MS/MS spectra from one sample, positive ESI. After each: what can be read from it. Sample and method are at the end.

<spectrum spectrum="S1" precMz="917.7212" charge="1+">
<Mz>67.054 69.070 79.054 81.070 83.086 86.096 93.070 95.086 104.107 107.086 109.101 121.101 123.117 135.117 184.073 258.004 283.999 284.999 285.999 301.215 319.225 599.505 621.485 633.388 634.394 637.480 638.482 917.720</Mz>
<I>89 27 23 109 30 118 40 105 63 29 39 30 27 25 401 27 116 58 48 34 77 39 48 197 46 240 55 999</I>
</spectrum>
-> Fragments with one fitting formula: 135.117 C10H15+, 123.117 C9H15+, 121.101 C9H13+, 109.101 C8H13+, 107.086 C8H11+, 104.107 C5H14NO+, 95.086 C7H11+, 93.070 C7H9+, 86.096 C5H12N+, 83.086 C6H11+, 81.070 C6H9+, 79.054 C6H7+, 69.070 C5H9+, 67.054 C5H7+. Often a marker: 104.107 (choline); isomers are possible. Observed at 552 s.

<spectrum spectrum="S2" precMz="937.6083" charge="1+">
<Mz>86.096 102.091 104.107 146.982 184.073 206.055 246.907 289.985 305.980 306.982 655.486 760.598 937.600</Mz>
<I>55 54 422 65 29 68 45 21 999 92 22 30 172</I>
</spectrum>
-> Fragments with one fitting formula: 104.107 C5H14NO+, 102.091 C5H12NO+, 86.096 C5H12N+. Often a marker: 104.107 (choline); isomers are possible. Observed at 545 s.

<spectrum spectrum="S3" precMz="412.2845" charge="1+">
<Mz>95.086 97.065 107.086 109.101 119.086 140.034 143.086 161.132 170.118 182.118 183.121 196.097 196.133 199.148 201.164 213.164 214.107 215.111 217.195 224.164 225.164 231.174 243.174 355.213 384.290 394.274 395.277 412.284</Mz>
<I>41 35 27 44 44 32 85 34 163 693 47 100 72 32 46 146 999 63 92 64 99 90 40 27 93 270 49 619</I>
<label>"C7H11+" "" "" "C8H13+" "C9H11+" "" "C11H11+" "" "C9H16NO2+" "C10H16NO2+" "" "C10H14NO3+" "C11H18NO2+" "" "C15H21+" "C16H21+" "" "" "C16H25+" "C13H22NO2+" "C17H21+" "C16H23O+" "C17H23O+" "" "C25H38NO2+ (CO lost)" "C26H36NO2+ (H2O lost)" "" "C26H38NO3+ (precursor)"</label>
</spectrum>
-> Ion formula C26H38NO3+; adduct and structure open. Class: Prenol lipids. Confidence 0.99. Observed at 542 s.

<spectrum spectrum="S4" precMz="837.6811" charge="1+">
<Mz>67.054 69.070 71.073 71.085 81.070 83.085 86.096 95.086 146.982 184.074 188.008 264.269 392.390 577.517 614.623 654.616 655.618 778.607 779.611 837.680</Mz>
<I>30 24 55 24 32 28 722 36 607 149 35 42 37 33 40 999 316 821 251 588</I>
<label>"" "" "" "" "" "" "C5H12N+" "" "C2H5NaO4P+" "" "" "C18H34N+" "" "" "" "C42H81NNaO2+" "" "C44H86NNaO6P+ (C3H9N lost)" "" "C47H95N2NaO6P+ (precursor)"</label>
</spectrum>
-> C47H95N2NaO6P+; most likely C47H95N2O6P as [M+Na]+. No structure assigned. A better scan would help confirm this. Confidence 0.79. Observed at 545 s.

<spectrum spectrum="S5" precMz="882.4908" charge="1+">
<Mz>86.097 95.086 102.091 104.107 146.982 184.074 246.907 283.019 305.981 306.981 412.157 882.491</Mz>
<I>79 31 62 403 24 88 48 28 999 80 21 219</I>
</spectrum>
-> Fragments with one fitting formula: 104.107 C5H14NO+, 102.091 C5H12NO+, 86.097 C5H12N+. Often a marker: 104.107 (choline); isomers are possible. Observed at 546 s.

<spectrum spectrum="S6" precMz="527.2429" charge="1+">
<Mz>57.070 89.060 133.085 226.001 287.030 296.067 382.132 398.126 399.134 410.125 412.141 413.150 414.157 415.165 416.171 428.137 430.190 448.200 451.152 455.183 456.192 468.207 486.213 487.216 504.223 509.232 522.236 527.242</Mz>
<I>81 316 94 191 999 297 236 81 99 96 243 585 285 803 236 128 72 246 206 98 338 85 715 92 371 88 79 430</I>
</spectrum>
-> Fragments with one fitting formula: 89.060 C4H9O2+, 57.070 C4H9+. Often a marker: 89.060 (polyethylene glycol unit); isomers are possible. Observed at 547 s.

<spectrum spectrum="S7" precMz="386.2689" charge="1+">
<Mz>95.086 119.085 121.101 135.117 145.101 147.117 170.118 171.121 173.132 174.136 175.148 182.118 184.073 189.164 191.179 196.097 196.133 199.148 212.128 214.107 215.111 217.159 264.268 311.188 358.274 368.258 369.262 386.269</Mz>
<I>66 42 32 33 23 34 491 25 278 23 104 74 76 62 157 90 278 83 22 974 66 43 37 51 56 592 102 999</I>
<label>"C7H11+" "C9H11+" "" "" "" "" "C9H16NO2+" "" "C13H17+" "" "C13H19+" "C10H16NO2+" "" "C14H21+" "C14H23+" "C10H14NO3+" "C11H18NO2+" "C15H19+" "" "" "" "C15H21O+" "" "" "C23H36NO2+ (CO lost)" "C24H34NO2+ (H2O lost)" "" "C24H36NO3+ (precursor)"</label>
</spectrum>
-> C24H36NO3+; most likely C24H35NO3 as [M+H]+. No structure assigned. Confidence 0.92. Observed at 545 s.

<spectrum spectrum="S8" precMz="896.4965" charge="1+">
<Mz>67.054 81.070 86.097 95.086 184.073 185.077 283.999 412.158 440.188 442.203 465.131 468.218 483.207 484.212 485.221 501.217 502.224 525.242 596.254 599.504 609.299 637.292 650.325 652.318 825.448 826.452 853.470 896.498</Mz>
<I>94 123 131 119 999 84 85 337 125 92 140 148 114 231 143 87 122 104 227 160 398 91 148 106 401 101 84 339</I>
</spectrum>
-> Fragments with one fitting formula: 95.086 C7H11+, 86.097 C5H12N+, 81.070 C6H9+, 67.054 C5H7+. Observed at 543 s.

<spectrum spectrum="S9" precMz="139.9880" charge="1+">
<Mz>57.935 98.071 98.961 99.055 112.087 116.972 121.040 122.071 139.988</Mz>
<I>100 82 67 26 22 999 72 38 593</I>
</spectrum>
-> Likely inorganic or metal-containing ion. A better scan would help confirm this. Confidence 0.78. Observed at 553 s.

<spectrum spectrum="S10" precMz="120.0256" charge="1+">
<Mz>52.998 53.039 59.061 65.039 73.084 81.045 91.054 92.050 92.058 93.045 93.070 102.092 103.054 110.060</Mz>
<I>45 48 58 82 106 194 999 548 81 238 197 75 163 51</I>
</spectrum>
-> No annotation. Observed at 549 s.

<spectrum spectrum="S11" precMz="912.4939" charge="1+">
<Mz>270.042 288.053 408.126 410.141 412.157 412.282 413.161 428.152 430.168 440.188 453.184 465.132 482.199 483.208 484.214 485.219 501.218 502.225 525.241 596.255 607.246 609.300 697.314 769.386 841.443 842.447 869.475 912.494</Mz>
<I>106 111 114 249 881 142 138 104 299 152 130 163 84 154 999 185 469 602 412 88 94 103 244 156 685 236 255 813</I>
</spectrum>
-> Unknown. Observed at 545 s.

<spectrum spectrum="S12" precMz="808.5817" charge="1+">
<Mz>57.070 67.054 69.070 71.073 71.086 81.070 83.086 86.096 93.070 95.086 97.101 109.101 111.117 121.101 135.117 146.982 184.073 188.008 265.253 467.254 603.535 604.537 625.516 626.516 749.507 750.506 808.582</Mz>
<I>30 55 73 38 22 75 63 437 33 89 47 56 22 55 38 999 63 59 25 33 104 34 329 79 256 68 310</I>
<label>"" "C5H7+" "C5H9+" "" "" "C6H9+" "C6H11+" "C5H12N+" "" "C7H11+" "C7H13+" "C8H13+" "" "C9H13+" "" "C2H5NaO4P+" "" "C4H8NNaO4P+" "" "" "" "" "" "" "C41H75NaO8P+ (C3H9N lost)" "C40H74NNaO8P+ (C4H10 lost)" "C44H84NNaO8P+ (precursor)"</label>
</spectrum>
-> C44H84NNaO8P+; most likely C44H84NO8P as [M+Na]+. No structure assigned. Class: Glycerophospholipids. Confidence 0.70. Observed at 550 s.

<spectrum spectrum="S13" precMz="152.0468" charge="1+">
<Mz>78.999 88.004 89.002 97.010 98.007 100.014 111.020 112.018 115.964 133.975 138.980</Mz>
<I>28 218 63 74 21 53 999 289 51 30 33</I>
<label>"" "" "" "" "" "" "C4H8KO+ (C2H3N lost)" "" "" "" ""</label>
</spectrum>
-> Tentatively Caprolactam, OC1=NCCCCC1 (C6H11NO, [M+K]+). This ion alone may not settle the call. Confidence 0.51. Observed at 541 s.

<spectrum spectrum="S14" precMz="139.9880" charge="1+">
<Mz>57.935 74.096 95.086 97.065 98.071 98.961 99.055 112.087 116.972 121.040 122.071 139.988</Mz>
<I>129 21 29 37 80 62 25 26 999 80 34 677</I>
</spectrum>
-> Likely inorganic or metal-containing ion. A better scan would help confirm this. Confidence 0.78. Observed at 542 s.

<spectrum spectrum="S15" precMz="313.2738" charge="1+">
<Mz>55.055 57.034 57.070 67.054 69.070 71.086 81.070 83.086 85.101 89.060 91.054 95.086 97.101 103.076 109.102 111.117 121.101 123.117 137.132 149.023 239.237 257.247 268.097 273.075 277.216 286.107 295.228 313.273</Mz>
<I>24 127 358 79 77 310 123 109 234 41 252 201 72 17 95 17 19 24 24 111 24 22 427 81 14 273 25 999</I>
<label>"C4H7+" "C3H5O+" "C4H9+" "C5H7+" "C5H9+" "C5H11+" "C6H9+" "C6H11+" "C6H13+" "" "C7H7+" "C7H11+" "C7H13+" "" "C8H13+" "" "C9H13+" "C9H15+" "C10H17+" "" "C16H31O+ (C3H6O2 lost)" "C16H33O2+ (C3H4O lost)" "" "" "" "" "" "C19H37O3+ (precursor)"</label>
</spectrum>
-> Ion formula C19H37O3+; adduct and structure open. Class: Glycerolipids. Confidence 1.00. Observed at 548 s.

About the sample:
Instrument: Q Exactive
Study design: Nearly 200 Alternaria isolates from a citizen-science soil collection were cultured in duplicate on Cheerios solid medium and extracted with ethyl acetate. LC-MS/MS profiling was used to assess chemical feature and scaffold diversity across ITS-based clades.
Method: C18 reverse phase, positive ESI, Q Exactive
Run type: blank
Project: Chemical and Genetic Fungal Diversity
